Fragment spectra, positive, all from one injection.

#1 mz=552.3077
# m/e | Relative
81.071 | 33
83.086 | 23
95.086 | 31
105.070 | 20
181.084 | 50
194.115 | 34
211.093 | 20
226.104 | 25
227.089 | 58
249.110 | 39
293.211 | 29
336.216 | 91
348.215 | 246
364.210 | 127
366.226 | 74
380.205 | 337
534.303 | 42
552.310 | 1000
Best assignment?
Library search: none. No confident formula. Small ions: 105.070 C8H9+, 95.086 C7H11+, 83.086 C6H11+, 81.071 C6H9+. RT 459 s.

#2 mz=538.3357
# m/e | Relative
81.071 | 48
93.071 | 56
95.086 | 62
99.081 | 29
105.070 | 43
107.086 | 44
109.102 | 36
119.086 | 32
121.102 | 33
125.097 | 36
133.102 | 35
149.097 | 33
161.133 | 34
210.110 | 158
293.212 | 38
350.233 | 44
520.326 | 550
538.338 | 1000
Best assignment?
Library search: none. Candidate ion formulas, none certain: C29H48NO8+, score 0.71. If C29H48NO8+: fragments: 520.326 C29H46NO7+, 350.233 C20H32NO4+, 293.212 C18H29O3+, 161.133 C12H17+, 149.097 C10H13O+, 133.102 C10H13+, 125.097 C8H13O+, 121.102 C9H13+, 119.086 C9H11+, 109.102 C8H13+, 107.086 C8H11+, 105.070 C8H9+, 99.081 C6H11O+, 95.086 C7H11+, 93.071 C7H9+, 81.071 C6H9+. Precursor loses H2O to 520.326. RT 459 s.

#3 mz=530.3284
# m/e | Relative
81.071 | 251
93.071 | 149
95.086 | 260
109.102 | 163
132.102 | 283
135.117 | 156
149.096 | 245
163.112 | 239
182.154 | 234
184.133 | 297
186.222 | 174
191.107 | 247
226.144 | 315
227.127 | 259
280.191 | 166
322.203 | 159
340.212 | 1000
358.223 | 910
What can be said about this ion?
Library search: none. No confident formula. Small ions: 163.112 C11H15O+, 149.096 C10H13O+, 135.117 C10H15+, 132.102 C6H14NO2+, 109.102 C8H13+, 95.086 C7H11+, 93.071 C7H9+, 81.071 C6H9+. RT 450 s.

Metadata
Organism or sample type: Mus musculus
Instrument: Q Exactive
Preparation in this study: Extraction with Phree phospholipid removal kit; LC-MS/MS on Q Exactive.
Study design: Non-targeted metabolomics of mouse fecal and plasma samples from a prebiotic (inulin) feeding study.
Extract: Phree phospholipid removal kit
Material: feces
Treatment: inulin prebiotic
Data set: Plasma and Fecal Samples
